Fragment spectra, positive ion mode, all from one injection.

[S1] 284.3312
strong (>30%): 284.3307 [precursor]
medium (5-30%): 186.2216 [C12H28N+ loss of C7H14]
weak (<5%): 99.0812 95.0869 97.1025 [C7H13+ loss of C12H29N] 83.0868 [C6H11+] 81.0712 109.1028 187.2276 85.1024 [C6H13+ loss of C13H29N] 248.2495 107.0869 135.1176 121.1024 123.1178 97.0659 111.0816 247.2453 172.2069 [C11H26N+ loss of C8H16] 93.0709 102.1286 149.1344 108.0902 89.0608
Ion formula C19H42N+; adduct and structure open. A better scan would help confirm this. Eluted at 6.7 min.

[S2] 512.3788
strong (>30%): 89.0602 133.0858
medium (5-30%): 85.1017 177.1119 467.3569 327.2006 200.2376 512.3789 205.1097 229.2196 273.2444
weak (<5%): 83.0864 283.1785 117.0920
Mass differences fit CH3NO to 467.3569. Small ions: 89.0602 C4H9O2+, 85.1017 C6H13+. Often a marker: 89.0602 (polyethylene glycol unit); isomers are possible. Formula candidates: C25H54NO9+ (score 0.18, explains 93%). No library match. Eluted at 6.7 min.

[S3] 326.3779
strong (>30%): 326.3778 [precursor]
medium (5-30%): 214.2531 [C14H32N+ loss of C8H16] 151.0867 102.1292 [C6H16N+]
weak (<5%): 95.0173 310.3140 89.0606 215.2575 95.0866 106.0666 97.1025 [C7H13+] 152.0914 304.1894 109.1024 257.1458 294.8796 83.0871 [C6H11+] 135.1189 235.9167 124.0768 275.1566 133.9612 92.0491
Best ion formula, uncertain: C22H48N+. A better scan would help confirm this. Eluted at 6.7 min.

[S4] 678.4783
strong (>30%): 89.0602 [C4H9O2+] 133.0860 [C6H13O3+]
medium (5-30%): 291.2311 [C19H31O2+] 85.1017 [C6H13+] 87.0447 [C4H7O2+] 247.2059 [C17H27O+] 121.0652 [C8H9O+] 177.1123 [C8H17O4+] 661.4636 165.0919 [C10H13O2+] 147.0817 [C10H11O+] 131.0715 [C6H11O3+]
weak (<5%): 134.0907 292.2396 335.2635 235.1349 90.0642 163.1133
[M+NH4]+ of C35H64O11; a weak lead is CCCCCCCCCc1ccc(OCCOCCOCCOCCOCCOCCOCCOCCOCCOCCO)cc1 or something close to it. Class: Phenol ethers. Eluted at 6.6 min.
Candidates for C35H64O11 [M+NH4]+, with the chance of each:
CCCCCCCCCc1ccc(OCCOCCOCCOCCOCCOCCOCCOCCOCCOCCO)cc1: 18%
CCCCCCC(C)(C)c1ccc(OCCOCCOCCOCCOCCOCCOCCOCCOCCOCCO)cc1: 14%
CC(C)CC(C)CC(C)c1ccc(OCCOCCOCCOCCOCCOCCOCCOCCOCCOCCO)cc1: 6%
something else: 62%

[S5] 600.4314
strong (>30%): 89.0603 [C4H9O2+] 133.0859 [C6H13O3+] 85.1017 [C6H13+]
medium (5-30%): 600.4315 [precursor] 177.1143 [C8H17O4+] 205.1094 [C9H17O5+] 117.0922 [C6H13O2+] 229.2179 [C14H29O2+]
weak (<5%): 87.0448 [C4H7O2+] 273.2442 [C16H33O3+] 99.1181 [C7H15+] 90.0646 555.4186 328.9409
Likely formula C29H58O11 ([M+NH4]+, ion C29H62NO11+). A better scan would help confirm this. Eluted at 6.7 min.
Candidates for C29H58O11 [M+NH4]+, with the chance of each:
CCCCCCCCCCCOCCOCCOCCOCCOCCOCCOCCOCCOCC(=O)O (in silico): 12%
CCCCCCCCCCC(=O)OCCOCCOCCOCCOCCOCCOCCOCCOCCO (in silico): 3%
something else: 85%

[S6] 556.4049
strong (>30%): 89.0602 [C4H9O2+] 133.0860 [C6H13O3+] 85.1017 [C6H13+]
medium (5-30%): 556.4039 [precursor] 177.1145 [C8H17O4+] 205.1096 [C9H17O5+] 229.2194 [C14H29O2+] 511.3955 117.0915 [C6H13O2+]
weak (<5%): 141.1647 [C10H21+] 512.3961 371.2319 185.1914 90.0642 83.0863
Best ion formula, uncertain: C27H58NO10+. A better scan would help confirm this. Eluted at 6.7 min.
Candidates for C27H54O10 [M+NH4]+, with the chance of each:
CCCCCCCCCCCOCCOCCOCCOCCOCCOCCOCCOCC(=O)O: 28%
something else: 72%

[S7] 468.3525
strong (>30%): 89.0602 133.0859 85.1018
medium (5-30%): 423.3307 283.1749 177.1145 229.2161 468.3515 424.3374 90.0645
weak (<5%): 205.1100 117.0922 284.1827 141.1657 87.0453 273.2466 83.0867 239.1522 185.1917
Mass differences fit CH3NO to 423.3307. Small ions: 89.0602 C4H9O2+, 85.1018 C6H13+. Often a marker: 89.0602 (polyethylene glycol unit); isomers are possible. No formula scored well. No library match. Eluted at 6.8 min.

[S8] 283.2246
strong (>30%): 283.2238 [precursor] 186.2215
medium (5-30%): 97.1017 [C7H13+ loss of C8H19NaO3] 83.0860 [C6H11+] 95.0869 [C7H11+ loss of C8H21NaO3] 81.0705 [C6H9+] 99.0809 [C6H11O+ loss of C9H21NaO2] 135.1185 [C10H15+ loss of C5H17NaO3] 109.1026 [C8H13+ loss of C7H19NaO3] 149.1343 [C11H17+ loss of C4H15NaO3] 121.1029 [C9H13+ loss of C6H19NaO3] 89.0611 107.0868 [C8H11+ loss of C7H21NaO3] 102.1294 97.0661 [C6H9O+ loss of C9H23NaO2] 85.1025 [C6H13+ loss of C9H19NaO3] 93.0710 [C7H9+ loss of C8H23NaO3] 265.2542 172.2072 111.1178 [C8H15+ loss of C7H17NaO3]
weak (<5%): 163.1493 [C12H19+ loss of C3H13NaO3] 123.1182 [C9H15+ loss of C6H17NaO3] 247.2443 139.1129 [C9H15O+ loss of C6H17NaO2] 167.1446 153.1293 125.0971 195.1753 187.2275
Best ion formula, uncertain: C15H32NaO3+. This ion alone may not settle the call. Eluted at 6.7 min.

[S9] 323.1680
strong (>30%): 217.1069 [C10H17O5+ loss of C4H10O3] 173.0808 [C8H13O4+ loss of C6H14O4] 155.0723 [C8H11O3+ loss of C6H16O5]
medium (5-30%): 111.0443 [C6H7O2+] 218.1109 89.0610 [C4H9O2+] 149.0254 [C8H5O3+ loss of C6H22O5] 247.2457 265.2568 129.0563 [C6H9O3+ loss of C8H18O5] 83.0869 [C6H11+] 261.1369 [C12H21O6+ loss of C2H6O2] 199.0991 81.0712 [C6H9+] 151.0975 [C6H15O4+ loss of C8H12O4] 85.1021 [C6H13+] 95.0868 [C7H11+]
weak (<5%): 149.1335 [C11H17+ loss of C3H10O8] 156.0749 174.0858 121.1025
Best ion formula, uncertain: C14H27O8+. A better scan would help confirm this. Eluted at 6.8 min.

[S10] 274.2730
strong (>30%): 274.2737 [precursor]
medium (5-30%): 210.2248 [C14H28N+ loss of C2H8O2] 256.2669 [C16H34NO+ loss of H2O] 106.0877 [C4H12NO2+ loss of C12H24] 232.9313 83.0868 [C6H11+ loss of C10H25NO2]
weak (<5%): 88.0768 [C4H10NO+ loss of C12H26O] 84.9608 121.0657 250.9411 228.2335 [C14H30NO+ loss of C2H6O] 212.9241 214.9209 268.9149 87.0451 [C4H7O2+ loss of C12H29N] 154.8022 85.1021 [C6H13+ loss of C10H23NO2]
Best ion formula, uncertain: C16H36NO2+. A better scan would help confirm this. Eluted at 6.8 min.
Candidates, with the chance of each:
Palmitic acid, CCCCCCCCCCCCCCCC(=O)O as [M+NH4]+: 28%
Lauryldiethanolamine, CCCCCCCCCCCCN(CCO)CCO as [M+H]+: 9%
something else: 63%

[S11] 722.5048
strong (>30%): 89.0602 [C4H9O2+] 133.0859 [C6H13O3+]
medium (5-30%): 291.2371 87.0445 [C4H7O2+] 247.2097 85.1025 [C6H13+] 177.1147 [C8H17O4+] 121.0664 [C8H9O+] 131.0717 [C6H11O3+] 147.0812 [C10H11O+]
weak (<5%): 165.0923 [C10H13O2+] 292.2394 149.0973 [C10H13O+] 248.2122 221.1414 175.0991 134.0906 117.0926 705.5015
[M+NH4]+ of C37H68O12; a weak lead is CCCCCCCCCc1ccc(OCCOCCOCCOCCOCCOCCOCCOCCOCCOCCOCCO)cc1 or something close to it. Eluted at 6.6 min.
Candidates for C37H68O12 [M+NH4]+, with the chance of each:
CCCCCCCCCc1ccc(OCCOCCOCCOCCOCCOCCOCCOCCOCCOCCOCCO)cc1: 34%
CCCCCCC(C)(C)c1ccc(OCCOCCOCCOCCOCCOCCOCCOCCOCCOCCOCCO)cc1: 9%
CCC(C)CCC(CC)c1ccc(OCCOCCOCCOCCOCCOCCOCCOCCOCCOCCOCCO)cc1: 4%
something else: 53%

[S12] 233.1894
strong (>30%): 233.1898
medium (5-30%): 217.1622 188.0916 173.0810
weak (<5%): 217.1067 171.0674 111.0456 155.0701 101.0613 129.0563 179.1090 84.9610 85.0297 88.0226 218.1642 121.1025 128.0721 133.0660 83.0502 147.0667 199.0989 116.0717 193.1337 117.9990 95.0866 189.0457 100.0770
Best ion formula, uncertain: C16H25O+. A better scan would help confirm this. Eluted at 6.8 min.

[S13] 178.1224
strong (>30%): 178.1225 [precursor] 119.0493 [C8H7O+ loss of C3H9N]
medium (5-30%): 91.0546 [C7H7+ loss of C4H9NO]
weak (<5%): 155.9743 120.0540 88.0220 121.0648 [C8H9O+ loss of C3H7N] 132.1034
Ion formula C11H16NO+; adduct and structure open. A better scan would help confirm this. Eluted at 6.7 min.

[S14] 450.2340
strong (>30%): 155.0702 [C8H11O3+] 433.2066 [C20H33O10+ loss of NH3]
medium (5-30%): 434.2096 173.0808 [C8H13O4+] 217.1069 [C10H17O5+] 111.0444 [C6H7O2+] 156.0736 389.1805 [C18H29O9+ loss of C2H7NO]
weak (<5%): 83.0498 [C5H7O+] 129.0547 433.1502 127.0769
Likely 1,4,7,14,17,20-hexaoxacyclohexacosane-8,13,21,26-tetrone, O=C1CCCCC(=O)OCCOCCOC(=O)CCCCC(=O)OCCOCCO1 (C20H32O10, [M+NH4]+). Class: Carboxylic acids and derivatives. Eluted at 6.6 min.
Candidates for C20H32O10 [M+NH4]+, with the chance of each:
1,4,7,14,17,20-hexaoxacyclohexacosane-8,13,21,26-tetrone, O=C1CCCCC(=O)OCCOCCOC(=O)CCCCC(=O)OCCOCCO1: 74%
something else: 26%

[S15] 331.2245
strong (>30%): 331.2238 [precursor]
medium (5-30%): 83.0867 [C6H11+] 269.1456
weak (<5%): 95.0867 [C7H11+] 109.1023 [C8H13+] 91.0552 [C7H7+] 149.0620 [C9H9O2+ loss of C10H23NaO] 220.7579 181.9982
Best ion formula, uncertain: C19H32NaO3+. This ion alone may not settle the call. Eluted at 6.8 min.

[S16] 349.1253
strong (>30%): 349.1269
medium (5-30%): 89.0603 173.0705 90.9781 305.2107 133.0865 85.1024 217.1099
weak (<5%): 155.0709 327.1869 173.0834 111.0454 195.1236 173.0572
Small ions: 89.0603 C4H9O2+, 85.1024 C6H13+. Often a marker: 89.0603 (polyethylene glycol unit); isomers are possible. No formula scored well. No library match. Eluted at 6.8 min.

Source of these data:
Organism or sample type: Homo sapiens
MS platform: Q Exactive
Study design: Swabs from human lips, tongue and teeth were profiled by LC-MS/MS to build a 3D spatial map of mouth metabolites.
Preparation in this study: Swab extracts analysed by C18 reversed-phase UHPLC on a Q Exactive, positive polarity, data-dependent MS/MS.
Material: mouth swab
Method: C18 RP-UHPLC, Q Exactive, positive mode
Project: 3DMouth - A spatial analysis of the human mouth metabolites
Tags: Human, Swab, Mouth, Teeth
Repository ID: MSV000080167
